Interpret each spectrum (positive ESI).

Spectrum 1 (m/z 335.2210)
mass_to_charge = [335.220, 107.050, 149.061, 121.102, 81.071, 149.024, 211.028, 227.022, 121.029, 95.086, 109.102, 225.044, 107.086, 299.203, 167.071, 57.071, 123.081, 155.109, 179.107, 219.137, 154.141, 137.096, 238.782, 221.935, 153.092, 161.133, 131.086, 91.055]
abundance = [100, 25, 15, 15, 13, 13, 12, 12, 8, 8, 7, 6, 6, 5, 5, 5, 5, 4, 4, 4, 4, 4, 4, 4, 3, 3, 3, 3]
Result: Ion formula probably C18H32NaO4+. This ion alone may not settle the call. Confidence 0.69. Observed at 19.0 min.
Peaks: 57.071: C4H9+; 81.071: C6H9+; 91.055: C7H7+; 95.086: C7H11+; 107.050: C7H7O+; 107.086: C8H11+; 109.102: C8H13+; 121.029: C7H5O2+; 121.102: C9H13+; 123.081: C8H11O+; 131.086: C10H11+; 137.096: C9H13O+; 149.061: C9H9O2+; 153.092: C9H13O2+; 161.133: C12H17+; 167.071: C9H11O3+; 179.107: C11H15O2+; 219.137: C12H20NaO2+; 335.220: precursor

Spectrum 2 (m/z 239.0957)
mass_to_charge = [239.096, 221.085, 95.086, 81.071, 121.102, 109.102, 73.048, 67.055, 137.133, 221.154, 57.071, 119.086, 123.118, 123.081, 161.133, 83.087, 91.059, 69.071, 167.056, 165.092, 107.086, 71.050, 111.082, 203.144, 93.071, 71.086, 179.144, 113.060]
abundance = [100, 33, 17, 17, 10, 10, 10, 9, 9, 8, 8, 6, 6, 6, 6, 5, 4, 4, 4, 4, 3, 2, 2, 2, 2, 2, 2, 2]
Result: Likely magnesium adduct ion: MgC11H19O2S+. This scan alone may not settle the call. Confidence 0.94. Observed at 19.0 min.

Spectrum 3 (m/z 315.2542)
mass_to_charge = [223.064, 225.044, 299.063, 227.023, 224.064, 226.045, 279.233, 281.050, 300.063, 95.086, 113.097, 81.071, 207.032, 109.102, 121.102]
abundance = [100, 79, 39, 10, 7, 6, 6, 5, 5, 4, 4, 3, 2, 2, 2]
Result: The ion is C18H35O4+. This scan alone may not settle the call. Some main peaks are unassigned, so the spectrum may be mixed. Observed at 19.0 min.

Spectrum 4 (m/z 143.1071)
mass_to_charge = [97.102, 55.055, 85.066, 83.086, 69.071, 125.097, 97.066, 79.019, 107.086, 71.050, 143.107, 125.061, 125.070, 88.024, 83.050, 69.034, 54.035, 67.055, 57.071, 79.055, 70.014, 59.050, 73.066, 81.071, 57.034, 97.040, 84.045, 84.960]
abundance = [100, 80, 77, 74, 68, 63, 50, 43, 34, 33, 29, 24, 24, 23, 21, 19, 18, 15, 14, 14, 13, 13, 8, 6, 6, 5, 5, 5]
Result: C8H15O2+; most likely C8H14O2 as [M+H]+. No structure assigned. Confidence 0.82. Observed at 19.1 min.
Peaks: 55.055: C4H7+ (C4H8O2 lost); 57.034: C3H5O+ (C5H10O lost); 57.071: C4H9+ (C4H6O2 lost); 59.050: C3H7O+ (C5H8O lost); 67.055: C5H7+ (C3H8O2 lost); 69.034: C4H5O+ (C4H10O lost); 69.071: C5H9+ (C3H6O2 lost); 71.050: C4H7O+ (C4H8O lost); 73.066: C4H9O+ (C4H6O lost); 79.055: C6H7+ (C2H8O2 lost); 81.071: C6H9+ (C2H6O2 lost); 83.050: C5H7O+ (C3H8O lost); 83.086: C6H11+ (C2H4O2 lost); 85.066: C5H9O+ (C3H6O lost); 97.066: C6H9O+ (C2H6O lost); 97.102: C7H13+ (CH2O2 lost); 107.086: C8H11+ (2 H2O lost); 125.097: C8H13O+ (H2O lost); 143.107: precursor

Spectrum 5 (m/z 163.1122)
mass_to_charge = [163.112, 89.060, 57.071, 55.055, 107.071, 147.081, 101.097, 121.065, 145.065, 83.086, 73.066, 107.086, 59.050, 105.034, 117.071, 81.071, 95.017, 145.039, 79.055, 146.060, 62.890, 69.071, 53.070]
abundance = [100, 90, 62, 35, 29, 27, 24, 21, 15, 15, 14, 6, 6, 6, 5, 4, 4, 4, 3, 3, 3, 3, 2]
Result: The ion is C11H15O+. Confidence 0.97. Observed at 19.1 min.
Peaks: 55.055: C4H7+; 57.071: C4H9+; 59.050: C3H7O+; 73.066: C4H9O+ (C7H6 lost); 81.071: C6H9+ (C5H6O lost); 83.086: C6H11+ (C5H4O lost); 105.034: C7H5O+ (C4H10 lost); 107.086: C8H11+ (C3H4O lost); 117.071: C9H9+ (C2H6O lost); 121.065: C8H9O+ (C3H6 lost); 147.081: C10H11O+ (CH4 lost); 163.112: precursor

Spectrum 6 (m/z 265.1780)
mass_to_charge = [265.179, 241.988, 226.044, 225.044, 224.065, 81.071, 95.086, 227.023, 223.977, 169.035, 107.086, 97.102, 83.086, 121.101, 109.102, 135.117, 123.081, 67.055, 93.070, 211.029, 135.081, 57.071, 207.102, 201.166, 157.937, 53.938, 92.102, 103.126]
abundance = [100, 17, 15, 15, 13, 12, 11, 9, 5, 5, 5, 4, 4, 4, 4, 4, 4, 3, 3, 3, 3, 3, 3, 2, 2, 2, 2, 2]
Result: The ion is C14H26NaO3+. This ion alone may not settle the call. Observed at 19.0 min.

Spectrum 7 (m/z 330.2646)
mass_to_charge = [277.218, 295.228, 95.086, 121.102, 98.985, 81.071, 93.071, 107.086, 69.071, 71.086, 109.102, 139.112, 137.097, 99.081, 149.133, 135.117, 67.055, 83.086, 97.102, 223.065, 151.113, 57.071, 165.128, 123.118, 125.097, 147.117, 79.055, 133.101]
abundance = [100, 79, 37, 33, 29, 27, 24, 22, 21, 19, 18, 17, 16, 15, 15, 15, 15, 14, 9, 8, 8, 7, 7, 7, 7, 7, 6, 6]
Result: [M+NH4]+ of C18H32O4; a weak lead is CCCCCC1OC1CC1OC1CCCCCCCC(=O)O or something close to it. Confidence 0.51. Observed at 19.0 min.
Peaks: 57.071: C4H9+; 67.055: C5H7+; 69.071: C5H9+; 71.086: C5H11+; 79.055: C6H7+; 81.071: C6H9+; 83.086: C6H11+; 93.071: C7H9+; 95.086: C7H11+; 97.102: C7H13+; 99.081: C6H11O+; 107.086: C8H11+; 109.102: C8H13+; 121.102: C9H13+; 123.118: C9H15+; 125.097: C8H13O+; 133.101: C10H13+; 135.117: C10H15+; 137.097: C9H13O+; 139.112: C9H15O+; 147.117: C11H15+; 149.133: C11H17+; 151.113: C10H15O+; 165.128: C11H17O+; 277.218: C18H29O2+ (2 H2O + NH3 lost); 295.228: C18H31O3+ (H2O + NH3 lost)
Structure candidates for C18H32O4 [M+NH4]+, most likely first: CCCCCC1OC1CC1OC1CCCCCCCC(=O)O: 0.23; something else: 0.77

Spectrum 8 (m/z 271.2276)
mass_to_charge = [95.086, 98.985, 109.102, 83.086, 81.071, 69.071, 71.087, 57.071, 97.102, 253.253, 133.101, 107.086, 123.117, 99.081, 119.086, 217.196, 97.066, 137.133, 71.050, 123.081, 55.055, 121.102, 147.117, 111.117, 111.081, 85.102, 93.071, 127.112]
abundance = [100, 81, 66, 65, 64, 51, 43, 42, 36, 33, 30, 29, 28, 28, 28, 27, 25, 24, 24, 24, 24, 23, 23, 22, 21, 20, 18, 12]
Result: Ion formula probably C16H31O3+. Confidence 0.77. Observed at 19.0 min.
Peaks: 55.055: C4H7+; 57.071: C4H9+; 69.071: C5H9+; 71.050: C4H7O+; 71.087: C5H11+; 81.071: C6H9+; 83.086: C6H11+; 85.102: C6H13+; 93.071: C7H9+; 95.086: C7H11+; 97.066: C6H9O+; 97.102: C7H13+; 99.081: C6H11O+; 107.086: C8H11+; 109.102: C8H13+; 111.081: C7H11O+; 111.117: C8H15+; 119.086: C9H11+; 121.102: C9H13+; 123.081: C8H11O+; 123.117: C9H15+; 127.112: C8H15O+; 133.101: C10H13+; 137.133: C10H17+; 147.117: C11H15+; 217.196: C16H25+ (3 H2O lost)

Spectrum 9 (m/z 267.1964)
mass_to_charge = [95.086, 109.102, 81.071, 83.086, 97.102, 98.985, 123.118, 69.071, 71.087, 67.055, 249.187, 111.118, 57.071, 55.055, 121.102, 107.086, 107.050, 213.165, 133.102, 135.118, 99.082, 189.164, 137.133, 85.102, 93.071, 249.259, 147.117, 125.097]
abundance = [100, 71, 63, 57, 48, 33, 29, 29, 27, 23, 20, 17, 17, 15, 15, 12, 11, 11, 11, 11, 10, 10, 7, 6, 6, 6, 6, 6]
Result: A weak lead: FA 16:2;O2, C16H28O4, [M+H-H2O]+. Confidence 0.51. Observed at 19.1 min.
Peaks: 55.055: C4H7+; 57.071: C4H9+; 67.055: C5H7+; 69.071: C5H9+; 71.087: C5H11+; 81.071: C6H9+; 83.086: C6H11+; 85.102: C6H13+; 93.071: C7H9+; 95.086: C7H11+; 97.102: C7H13+; 99.082: C6H11O+; 107.050: C7H7O+; 107.086: C8H11+; 109.102: C8H13+; 111.118: C8H15+; 121.102: C9H13+; 123.118: C9H15+; 125.097: C8H13O+; 133.102: C10H13+; 135.118: C10H15+; 137.133: C10H17+; 147.117: C11H15+; 189.164: C14H21+ (C2H6O3 lost); 213.165: C16H21+ (3 H2O lost); 249.187: C16H25O2+ (H2O lost)

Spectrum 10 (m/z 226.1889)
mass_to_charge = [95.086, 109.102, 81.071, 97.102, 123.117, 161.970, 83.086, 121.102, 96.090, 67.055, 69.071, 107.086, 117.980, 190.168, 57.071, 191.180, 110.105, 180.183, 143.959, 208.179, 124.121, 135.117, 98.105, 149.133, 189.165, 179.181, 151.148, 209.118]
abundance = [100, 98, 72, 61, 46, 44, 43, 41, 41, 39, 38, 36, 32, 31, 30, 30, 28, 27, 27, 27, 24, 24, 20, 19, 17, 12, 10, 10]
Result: The ion is C14H25O2+. The selected precursor is its M+1 isotope peak. Confidence 0.98. Observed at 19.0 min.

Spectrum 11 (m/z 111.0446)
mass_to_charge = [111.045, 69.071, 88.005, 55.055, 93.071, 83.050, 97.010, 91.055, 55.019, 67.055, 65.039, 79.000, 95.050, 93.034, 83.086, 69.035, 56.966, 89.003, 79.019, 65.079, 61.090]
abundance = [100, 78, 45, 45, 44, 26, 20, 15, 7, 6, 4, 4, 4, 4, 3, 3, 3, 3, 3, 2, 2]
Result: Ion formula probably C6H7O2+. May be an in-source fragment. Observed at 19.1 min.

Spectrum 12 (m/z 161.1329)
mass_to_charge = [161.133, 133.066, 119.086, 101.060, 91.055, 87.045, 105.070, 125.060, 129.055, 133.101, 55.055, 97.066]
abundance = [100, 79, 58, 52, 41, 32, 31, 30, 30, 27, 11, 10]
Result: The ion is C12H17+. Observed at 19.1 min.

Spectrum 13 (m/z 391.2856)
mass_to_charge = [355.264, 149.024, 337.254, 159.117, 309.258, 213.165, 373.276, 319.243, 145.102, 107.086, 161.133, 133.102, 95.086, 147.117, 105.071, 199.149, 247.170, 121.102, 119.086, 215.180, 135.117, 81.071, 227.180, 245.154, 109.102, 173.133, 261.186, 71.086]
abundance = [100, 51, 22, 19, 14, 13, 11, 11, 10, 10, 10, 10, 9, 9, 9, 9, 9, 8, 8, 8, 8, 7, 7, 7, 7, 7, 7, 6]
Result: [M+H]+ of C24H38O4; probably 12-Ketolithocholic acid, CC(CCC(=O)O)C1CCC2C3CCC4CC(O)CCC4(C)C3CC(=O)C12C or a near isomer. Likely class: Steroids and steroid derivatives. Confidence 0.74. Observed at 19.0 min.
Peaks: 71.086: C5H11+; 81.071: C6H9+; 95.086: C7H11+; 105.071: C8H9+; 107.086: C8H11+; 109.102: C8H13+; 119.086: C9H11+; 121.102: C9H13+; 133.102: C10H13+; 135.117: C10H15+; 145.102: C11H13+; 147.117: C11H15+; 149.024: C8H5O3+; 159.117: C12H15+; 161.133: C12H17+; 173.133: C13H17+; 199.149: C15H19+; 213.165: C16H21+; 215.180: C16H23+; 227.180: C17H23+; 245.154: C16H21O2+; 247.170: C16H23O2+; 261.186: C17H25O2+; 309.258: C23H33+ (CH6O4 lost); 319.243: C24H31+ (H8O4 lost); 337.254: C24H33O+ (3 H2O lost); 355.264: C24H35O2+ (2 H2O lost); 373.276: C24H37O3+ (H2O lost)
Structure candidates for C24H38O4 [M+H]+, most likely first: 12-Ketolithocholic acid, CC(CCC(=O)O)C1CCC2C3CCC4CC(O)CCC4(C)C3CC(=O)C12C: 0.28; 3beta-Hydroxy-11-oxo-5beta-cholan-24-oic Acid, CC(CCC(=O)O)C1CCC2C3CCC4CC(O)CCC4(C)C3C(=O)CC12C: 0.12; 3alpha,7beta-Dihydroxy-5beta-chol-22-en-24-oic Acid, CC(C=CC(=O)O)C1CCC2C3C(O)CC4CC(O)CCC4(C)C3CCC12C: 0.06; 7beta-Hydroxy-12-oxo-5beta-cholan-24-oic Acid, CC(CCC(=O)O)C1CCC2C3C(O)CC4CCCCC4(C)C3CC(=O)C12C: 0.05; something else: 0.49

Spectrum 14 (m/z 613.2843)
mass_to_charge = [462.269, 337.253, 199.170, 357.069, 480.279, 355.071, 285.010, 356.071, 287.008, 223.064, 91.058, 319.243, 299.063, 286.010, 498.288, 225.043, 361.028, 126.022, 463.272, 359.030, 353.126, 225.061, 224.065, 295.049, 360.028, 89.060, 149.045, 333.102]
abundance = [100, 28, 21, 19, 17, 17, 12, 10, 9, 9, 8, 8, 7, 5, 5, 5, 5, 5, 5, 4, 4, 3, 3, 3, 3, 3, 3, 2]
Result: [M+NH4]+ of C26H45NO10S2; a weak lead is 3-Sulfocholyltaurine, CC(CCC(=O)NCCS(=O)(=O)O)C1CCC2C3C(O)CC4CC(OS(=O)(=O)O)CCC4(C)C3CC(O)C12C or something close to it. Likely class: Steroids and steroid derivatives. Confidence 0.52. Observed at 19.1 min.
Peaks: 91.058: C4H11S+; 126.022: C2H8NO3S+; 199.170: C12H23O2+; 223.064: C8H15O5S+; 287.008: C7H11O10S+; 355.071: C12H19O10S+; 357.069: C12H21O8S2+; 361.028: C10H17O10S2+
Structure candidates for C26H45NO10S2 [M+NH4]+, most likely first: 3-Sulfocholyltaurine, CC(CCC(=O)NCCS(=O)(=O)O)C1CCC2C3C(O)CC4CC(OS(=O)(=O)O)CCC4(C)C3CC(O)C12C: 0.12; something else: 0.88

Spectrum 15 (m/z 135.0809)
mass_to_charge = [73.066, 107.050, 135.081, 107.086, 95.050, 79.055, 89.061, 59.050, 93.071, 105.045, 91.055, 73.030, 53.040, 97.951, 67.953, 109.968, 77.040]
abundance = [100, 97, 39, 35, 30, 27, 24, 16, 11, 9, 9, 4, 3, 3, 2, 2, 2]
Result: The ion is C9H11O+. Confidence 1.00. Observed at 19.2 min.
Peaks: 59.050: C3H7O+ (C6H4 lost); 79.055: C6H7+ (C3H4O lost); 91.055: C7H7+ (C2H4O lost); 93.071: C7H9+ (C2H2O lost); 95.050: C6H7O+ (C3H4 lost); 107.050: C7H7O+ (C2H4 lost); 107.086: C8H11+ (CO lost); 135.081: precursor

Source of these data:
Species: Mus musculus
Acquired on: Q-Exactive
Study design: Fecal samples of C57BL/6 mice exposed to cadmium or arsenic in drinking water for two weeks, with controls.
Sample metadata: method: nanoLC Q-Exactive positive DDA; time: 2 weeks exposure; material: feces; medium: drinking water; strain: C57BL/6
Project: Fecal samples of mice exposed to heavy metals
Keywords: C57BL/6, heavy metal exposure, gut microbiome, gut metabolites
